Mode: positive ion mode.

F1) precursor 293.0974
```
86.061,"101" <C4H8NO+>
88.038,"84" <C3H6NO2+>
104.067,"80"
111.966,"97"
114.052,"86"
132.065,"336" <C5H10NO3+>
147.077,"84" <C5H11N2O3+>
159.947,"109"
160.059,"999" <C6H10NO4+>
160.090,"71"
160.096,"102" <C7H14NO3+>
161.072,"68"
162.101,"41"
190.054,"80"
243.888,"97"
247.084,"71"
247.109,"60"
258.794,"109"
264.110,"110"
275.258,"54"
275.988,"55"
276.140,"67"
290.775,"31"
293.098,"721" <C10H17N2O8+ precursor>
```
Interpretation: [M+H]+ of C10H16N2O8; best candidate, uncertain: EDTA, O=C(O)CN(CCN(CC(=O)O)CC(=O)O)CC(=O)O. Class: Carboxylic acids and derivatives. Estimated probability 0.70. Retention 0.8 min.
Structure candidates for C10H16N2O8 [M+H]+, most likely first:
- EDTA, O=C(O)CN(CCN(CC(=O)O)CC(=O)O)CC(=O)O (70%)
- C=COON(CCN(CC(=O)O)CC(=O)O)OOC=C (4%)
- not listed (26%)

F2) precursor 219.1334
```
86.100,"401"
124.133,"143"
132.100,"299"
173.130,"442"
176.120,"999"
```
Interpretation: The ion is C9H19N2O4+. Some main peaks are unassigned, so the spectrum may be mixed. Retention 0.8 min.

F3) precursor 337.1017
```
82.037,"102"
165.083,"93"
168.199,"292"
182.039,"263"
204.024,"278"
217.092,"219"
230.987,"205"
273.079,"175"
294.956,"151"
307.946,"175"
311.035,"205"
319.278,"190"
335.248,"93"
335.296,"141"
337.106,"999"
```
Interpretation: Best ion formula, uncertain: C18H18NaO5+. This ion alone may not settle the call. Some main peaks are unassigned, so the spectrum may be mixed. Retention 0.9 min.

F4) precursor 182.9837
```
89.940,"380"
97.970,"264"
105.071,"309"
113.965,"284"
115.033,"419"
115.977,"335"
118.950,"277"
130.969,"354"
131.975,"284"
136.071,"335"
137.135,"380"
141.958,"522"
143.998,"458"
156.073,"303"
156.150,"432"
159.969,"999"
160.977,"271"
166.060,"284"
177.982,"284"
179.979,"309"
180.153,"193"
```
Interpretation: Reads as inorganic or metal-containing ion. A better scan would help confirm this. Estimated probability 0.73. Retention 1.0 min.

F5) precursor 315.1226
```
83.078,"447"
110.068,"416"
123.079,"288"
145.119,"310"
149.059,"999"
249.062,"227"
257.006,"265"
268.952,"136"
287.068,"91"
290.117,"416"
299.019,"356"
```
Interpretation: Best ion formula, uncertain: C16H20NaO5+. A better scan would help confirm this. Retention 1.1 min.

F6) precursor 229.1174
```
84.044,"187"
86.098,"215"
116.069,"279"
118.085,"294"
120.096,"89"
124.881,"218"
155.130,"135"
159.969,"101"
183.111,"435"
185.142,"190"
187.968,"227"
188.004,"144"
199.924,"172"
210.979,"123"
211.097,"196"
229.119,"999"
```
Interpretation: [M+H]+ of C10H16N2O4; a weak lead is Pyroglutamylvaline, CC(C)C(NC(=O)C1CCC(=O)N1)C(=O)O or something close to it. Retention 1.2 min.

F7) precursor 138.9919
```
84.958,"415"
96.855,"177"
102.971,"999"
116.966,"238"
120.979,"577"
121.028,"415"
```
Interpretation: Reads as inorganic or metal-containing ion. Estimated probability 0.80. Retention 1.2 min.

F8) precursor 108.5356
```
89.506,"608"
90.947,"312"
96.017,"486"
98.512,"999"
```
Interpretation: Reads as inorganic or metal-containing ion. A better scan would help confirm this. Estimated probability 0.73. Retention 1.3 min.

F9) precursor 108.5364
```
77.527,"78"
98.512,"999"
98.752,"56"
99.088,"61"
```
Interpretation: Reads as inorganic or metal-containing ion. A better scan would help confirm this. Estimated probability 0.58. Retention 1.3 min.

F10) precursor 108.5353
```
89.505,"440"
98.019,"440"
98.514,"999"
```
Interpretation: Reads as inorganic or metal-containing ion. A better scan would help confirm this. Estimated probability 0.61. Retention 1.3 min.

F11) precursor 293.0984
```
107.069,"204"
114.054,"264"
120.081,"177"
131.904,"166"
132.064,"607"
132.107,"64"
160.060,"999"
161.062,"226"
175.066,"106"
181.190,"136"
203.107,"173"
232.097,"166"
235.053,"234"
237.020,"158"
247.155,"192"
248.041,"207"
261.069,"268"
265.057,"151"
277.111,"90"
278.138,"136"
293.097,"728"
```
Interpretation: Likely EDTA, O=C(O)CN(CCN(CC(=O)O)CC(=O)O)CC(=O)O (C10H16N2O8, [M+H]+). Retention 1.4 min.

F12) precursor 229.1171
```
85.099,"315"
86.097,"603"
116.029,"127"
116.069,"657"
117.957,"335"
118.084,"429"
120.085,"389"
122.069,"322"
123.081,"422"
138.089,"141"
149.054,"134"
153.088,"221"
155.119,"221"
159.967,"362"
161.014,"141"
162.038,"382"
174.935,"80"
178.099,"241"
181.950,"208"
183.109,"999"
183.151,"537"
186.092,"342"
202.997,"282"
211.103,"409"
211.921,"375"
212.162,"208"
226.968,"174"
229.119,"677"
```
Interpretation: The ion is C10H17N2O4+. A better scan would help confirm this. Retention 1.5 min.

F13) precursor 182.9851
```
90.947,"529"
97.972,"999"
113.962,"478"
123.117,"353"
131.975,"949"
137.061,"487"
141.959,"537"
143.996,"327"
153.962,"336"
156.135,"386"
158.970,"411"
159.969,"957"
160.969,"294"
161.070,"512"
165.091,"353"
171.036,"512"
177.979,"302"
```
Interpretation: Reads as inorganic or metal-containing ion. A better scan would help confirm this. Estimated probability 0.78. Retention 1.6 min.

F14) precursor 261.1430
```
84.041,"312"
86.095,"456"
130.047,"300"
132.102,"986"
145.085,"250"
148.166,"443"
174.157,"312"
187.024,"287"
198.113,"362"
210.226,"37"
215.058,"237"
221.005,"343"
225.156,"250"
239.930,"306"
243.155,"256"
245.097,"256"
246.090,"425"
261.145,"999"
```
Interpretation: [M+H]+ of C11H20N2O5; a weak lead is gamma-Glutamylleucine, CC(C)CC(NC(=O)CCC(N)C(=O)O)C(=O)O or something close to it. Retention 1.6 min.

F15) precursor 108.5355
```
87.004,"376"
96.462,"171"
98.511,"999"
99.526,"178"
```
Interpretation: Reads as inorganic or metal-containing ion. A better scan would help confirm this. Estimated probability 0.74. Retention 1.6 min.

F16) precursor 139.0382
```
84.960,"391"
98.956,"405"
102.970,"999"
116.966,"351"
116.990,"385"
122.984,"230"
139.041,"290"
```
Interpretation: Best ion formula, uncertain: C7H7O3+. A better scan would help confirm this. Some main peaks are unassigned, so the spectrum may be mixed. Retention 1.7 min.

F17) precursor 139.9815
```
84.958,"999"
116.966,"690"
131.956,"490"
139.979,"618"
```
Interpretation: Reads as inorganic or metal-containing ion. A better scan would help confirm this. Estimated probability 0.77. Retention 1.7 min.

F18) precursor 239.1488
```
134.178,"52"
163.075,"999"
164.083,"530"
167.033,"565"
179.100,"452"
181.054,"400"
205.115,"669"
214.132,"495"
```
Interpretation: Best ion formula, uncertain: C10H23O6+. A better scan would help confirm this. Some main peaks are unassigned, so the spectrum may be mixed. Retention 2.0 min.

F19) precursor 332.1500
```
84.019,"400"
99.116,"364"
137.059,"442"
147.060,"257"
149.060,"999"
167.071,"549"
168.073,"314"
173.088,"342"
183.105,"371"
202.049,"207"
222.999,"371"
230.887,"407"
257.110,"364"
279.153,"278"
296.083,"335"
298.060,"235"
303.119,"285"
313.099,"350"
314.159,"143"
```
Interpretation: Best ion formula, uncertain: C18H22NO5+. Some main peaks are unassigned, so the spectrum may be mixed. Retention 2.0 min.

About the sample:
Source: Homo sapiens
Acquired on: maXis
Time: week 8.5
Method: C18 positive ESI, maXis Q-TOF
Material: skin swab, Face
Treatment: personal products resumed
Clinical group: healthy
Dataset: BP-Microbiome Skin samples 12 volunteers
